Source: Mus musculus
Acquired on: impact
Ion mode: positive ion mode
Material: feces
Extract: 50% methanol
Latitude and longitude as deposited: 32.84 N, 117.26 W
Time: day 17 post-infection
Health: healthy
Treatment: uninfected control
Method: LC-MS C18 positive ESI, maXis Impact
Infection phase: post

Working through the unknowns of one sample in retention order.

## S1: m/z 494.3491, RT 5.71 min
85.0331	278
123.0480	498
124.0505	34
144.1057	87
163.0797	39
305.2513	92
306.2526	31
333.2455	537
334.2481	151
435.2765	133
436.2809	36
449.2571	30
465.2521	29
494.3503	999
Best ion formula, uncertain: C28H48NO6+. This scan alone may not settle the call.

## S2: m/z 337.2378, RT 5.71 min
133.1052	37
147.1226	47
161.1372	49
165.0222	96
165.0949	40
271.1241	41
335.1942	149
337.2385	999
Best ion formula, uncertain: C20H33O4+. This scan alone may not settle the call.

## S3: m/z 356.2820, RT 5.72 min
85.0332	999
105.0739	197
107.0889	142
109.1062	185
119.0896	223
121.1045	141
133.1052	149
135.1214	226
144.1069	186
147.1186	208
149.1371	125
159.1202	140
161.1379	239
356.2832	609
Ion formula C20H38NO4+; adduct and structure open. This scan alone may not settle the call. Much of the strong signal is not assigned to this ion.

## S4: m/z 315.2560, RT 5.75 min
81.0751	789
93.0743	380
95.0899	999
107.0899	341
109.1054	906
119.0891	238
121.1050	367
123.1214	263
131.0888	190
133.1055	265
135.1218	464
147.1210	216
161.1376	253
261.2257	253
Likely formula C18H34O4 ([M+H]+, ion C18H35O4+). Much of the strong signal is not assigned to this ion.

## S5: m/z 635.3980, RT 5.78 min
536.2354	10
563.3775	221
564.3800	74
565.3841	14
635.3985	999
Best ion formula, uncertain: C30H60NaO12+. This ion alone may not settle the call. Estimated probability 0.67.

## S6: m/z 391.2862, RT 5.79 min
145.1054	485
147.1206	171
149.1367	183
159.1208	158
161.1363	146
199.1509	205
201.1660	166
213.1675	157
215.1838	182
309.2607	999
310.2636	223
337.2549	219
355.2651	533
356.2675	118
Ion formula C24H39O4+; adduct and structure open. This scan alone may not settle the call.

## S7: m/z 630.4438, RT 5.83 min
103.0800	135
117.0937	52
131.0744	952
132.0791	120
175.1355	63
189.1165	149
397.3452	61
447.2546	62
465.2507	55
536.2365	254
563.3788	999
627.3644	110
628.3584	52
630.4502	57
Ion formula C30H64NO12+; adduct and structure open. This scan alone may not settle the call.

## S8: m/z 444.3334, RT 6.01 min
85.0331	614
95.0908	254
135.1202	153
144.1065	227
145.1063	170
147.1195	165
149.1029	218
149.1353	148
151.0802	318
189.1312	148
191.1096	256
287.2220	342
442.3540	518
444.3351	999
Best ion formula, uncertain: C24H46NO6+. Much of the strong signal is not assigned to this ion.

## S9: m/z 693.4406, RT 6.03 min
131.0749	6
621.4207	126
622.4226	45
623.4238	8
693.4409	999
Best ion formula, uncertain: C33H66NaO13+. This ion alone may not settle the call. Estimated probability 0.65.

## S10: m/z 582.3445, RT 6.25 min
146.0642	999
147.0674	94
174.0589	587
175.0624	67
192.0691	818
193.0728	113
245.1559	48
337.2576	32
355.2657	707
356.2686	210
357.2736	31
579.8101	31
Best ion formula, uncertain: C34H48NO7+. This ion alone may not settle the call. Much of the strong signal is not assigned to this ion.

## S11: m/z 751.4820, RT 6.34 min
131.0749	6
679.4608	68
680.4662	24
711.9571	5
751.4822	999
Best ion formula, uncertain: C36H72NaO14+. This ion alone may not settle the call. Estimated probability 0.69.

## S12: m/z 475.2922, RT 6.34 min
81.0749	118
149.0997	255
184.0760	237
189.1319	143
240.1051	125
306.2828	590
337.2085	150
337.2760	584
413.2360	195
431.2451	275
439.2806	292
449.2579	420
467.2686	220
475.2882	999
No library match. Formula: undetermined.

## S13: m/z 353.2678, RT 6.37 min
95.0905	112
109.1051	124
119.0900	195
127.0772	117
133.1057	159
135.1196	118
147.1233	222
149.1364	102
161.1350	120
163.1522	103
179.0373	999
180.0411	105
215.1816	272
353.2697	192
Ion formula C19H38NaO4+; adduct and structure open. This ion alone may not settle the call. Much of the strong signal is not assigned to this ion.

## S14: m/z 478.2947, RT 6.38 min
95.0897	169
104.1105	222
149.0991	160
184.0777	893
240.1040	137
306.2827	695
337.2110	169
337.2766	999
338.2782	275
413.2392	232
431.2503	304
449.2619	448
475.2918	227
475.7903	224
Ion formula C23H45NO7P+; adduct and structure open. This scan alone may not settle the call.

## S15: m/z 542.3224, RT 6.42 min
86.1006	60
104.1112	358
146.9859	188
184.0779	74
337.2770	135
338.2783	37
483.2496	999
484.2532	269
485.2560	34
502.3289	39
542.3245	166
Tentatively the lipid LPC 18:2 (C26H50NO7P, [M+Na]+). This scan alone may not settle the call. Estimated probability 0.64.

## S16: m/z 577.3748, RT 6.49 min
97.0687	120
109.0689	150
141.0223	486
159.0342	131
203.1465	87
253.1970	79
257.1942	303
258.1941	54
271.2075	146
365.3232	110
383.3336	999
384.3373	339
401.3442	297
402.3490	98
Peaks explained: 401.3442 C27H45O2+, 383.3336 C27H43O+, 271.2075 C19H27O+. Likely formula C33H52O8 ([M+H]+, ion C33H53O8+). Class: Steroids and steroid derivatives. Estimated probability 0.87.

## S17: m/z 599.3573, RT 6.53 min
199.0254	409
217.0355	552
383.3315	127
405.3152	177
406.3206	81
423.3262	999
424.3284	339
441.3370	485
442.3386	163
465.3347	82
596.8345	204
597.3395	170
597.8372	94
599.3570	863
Likely formula C33H52O8 ([M+Na]+, ion C33H52NaO8+). Class: Steroids and steroid derivatives. This ion alone may not settle the call. Estimated probability 0.81.

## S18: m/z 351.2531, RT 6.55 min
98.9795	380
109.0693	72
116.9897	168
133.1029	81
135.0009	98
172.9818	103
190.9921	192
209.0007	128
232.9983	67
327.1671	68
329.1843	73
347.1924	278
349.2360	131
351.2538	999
Best ion formula, uncertain: C19H36NaO4+. This ion alone may not settle the call. Much of the strong signal is not assigned to this ion.

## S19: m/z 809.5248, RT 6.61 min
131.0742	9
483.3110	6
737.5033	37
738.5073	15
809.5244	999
Best ion formula, uncertain: C39H78NaO15+. This ion alone may not settle the call. Estimated probability 0.69.

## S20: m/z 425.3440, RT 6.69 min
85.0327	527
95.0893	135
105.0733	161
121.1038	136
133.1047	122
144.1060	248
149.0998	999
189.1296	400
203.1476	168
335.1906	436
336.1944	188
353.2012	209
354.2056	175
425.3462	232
Best ion formula, uncertain: C29H45O2+. Much of the strong signal is not assigned to this ion.

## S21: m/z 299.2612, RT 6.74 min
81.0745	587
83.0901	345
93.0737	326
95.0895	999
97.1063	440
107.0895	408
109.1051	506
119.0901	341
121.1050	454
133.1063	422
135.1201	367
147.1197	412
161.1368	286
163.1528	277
Best ion formula, uncertain: C18H35O3+. This scan alone may not settle the call. Much of the strong signal is not assigned to this ion.

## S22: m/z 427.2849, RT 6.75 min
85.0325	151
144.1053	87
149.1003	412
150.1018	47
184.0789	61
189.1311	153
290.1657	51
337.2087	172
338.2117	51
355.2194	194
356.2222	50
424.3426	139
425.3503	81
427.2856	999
Best ion formula, uncertain: C25H40NaO4+. This ion alone may not settle the call. Much of the strong signal is not assigned to this ion.

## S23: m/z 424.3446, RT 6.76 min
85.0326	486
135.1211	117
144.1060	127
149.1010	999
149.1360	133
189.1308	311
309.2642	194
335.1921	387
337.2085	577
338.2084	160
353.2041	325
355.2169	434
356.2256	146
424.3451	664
Best ion formula, uncertain: C25H46NO4+. This scan alone may not settle the call. Much of the strong signal is not assigned to this ion.

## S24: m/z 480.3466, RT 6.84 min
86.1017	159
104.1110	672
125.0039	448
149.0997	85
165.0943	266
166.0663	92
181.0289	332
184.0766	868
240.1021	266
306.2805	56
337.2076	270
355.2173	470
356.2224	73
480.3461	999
Ion formula C24H51NO6P+; adduct and structure open. This scan alone may not settle the call.

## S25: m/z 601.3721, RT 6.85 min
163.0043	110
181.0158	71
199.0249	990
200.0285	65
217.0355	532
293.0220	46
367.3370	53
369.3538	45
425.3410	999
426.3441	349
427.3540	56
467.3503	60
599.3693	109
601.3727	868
Best ion formula, uncertain: C33H54NaO8+. This ion alone may not settle the call. Estimated probability 0.76.

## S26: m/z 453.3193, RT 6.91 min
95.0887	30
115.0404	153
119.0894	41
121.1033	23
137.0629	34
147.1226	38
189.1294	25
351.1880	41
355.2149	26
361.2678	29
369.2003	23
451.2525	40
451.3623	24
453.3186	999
Ion formula C24H46NaO6+; adduct and structure open. This scan alone may not settle the call.

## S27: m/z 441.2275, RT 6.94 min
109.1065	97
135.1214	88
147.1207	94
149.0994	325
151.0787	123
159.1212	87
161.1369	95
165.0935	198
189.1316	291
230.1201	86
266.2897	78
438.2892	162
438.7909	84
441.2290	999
Ion formula C24H34NaO6+; adduct and structure open. This scan alone may not settle the call. Much of the strong signal is not assigned to this ion.

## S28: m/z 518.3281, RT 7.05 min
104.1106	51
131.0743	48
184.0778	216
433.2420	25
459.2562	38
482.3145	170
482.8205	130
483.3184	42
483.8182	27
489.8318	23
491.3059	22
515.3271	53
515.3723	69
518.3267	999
Best ion formula, uncertain: C26H49NO7P+. This scan alone may not settle the call.

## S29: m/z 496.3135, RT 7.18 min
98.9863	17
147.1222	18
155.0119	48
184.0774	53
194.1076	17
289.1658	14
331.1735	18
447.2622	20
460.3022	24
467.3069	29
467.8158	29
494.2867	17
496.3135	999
Best ion formula, uncertain: C24H48O8P+. What was isolated is the M+1 isotope of that ion.
